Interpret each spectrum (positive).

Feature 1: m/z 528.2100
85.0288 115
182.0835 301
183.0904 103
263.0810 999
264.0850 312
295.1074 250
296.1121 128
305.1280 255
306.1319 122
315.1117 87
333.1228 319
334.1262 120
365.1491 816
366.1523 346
Low-mass fragments fit 85.0288 C4H5O2+. Formula: undetermined. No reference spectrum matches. Observed at 131 s.

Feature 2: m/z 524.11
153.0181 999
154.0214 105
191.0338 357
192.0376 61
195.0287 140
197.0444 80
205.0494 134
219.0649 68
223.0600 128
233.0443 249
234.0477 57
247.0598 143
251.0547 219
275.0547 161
Ion C23H23O14+, likely [M+H]+ of C23H22O14; structure open. The selected precursor is its M+1 isotope peak. Confidence 0.74. Observed at 140 s.

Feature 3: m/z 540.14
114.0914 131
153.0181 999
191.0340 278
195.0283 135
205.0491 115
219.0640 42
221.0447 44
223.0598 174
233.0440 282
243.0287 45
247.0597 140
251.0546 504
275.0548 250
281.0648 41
Low-mass fragments fit 114.0914 C6H12NO+. Formula: undetermined. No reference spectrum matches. Observed at 140 s.

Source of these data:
Organism or sample type: Euphorbiaceae
MS platform: Q-Exactive Plus
Preparation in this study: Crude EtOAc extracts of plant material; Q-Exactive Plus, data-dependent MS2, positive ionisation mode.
This injection: extract: ethyl acetate; setting: New Caledonia; method: Q-Exactive Plus, ddMS2, positive mode; material: plant crude extract
Dataset: New Caledonian Euphorbiaceae part1
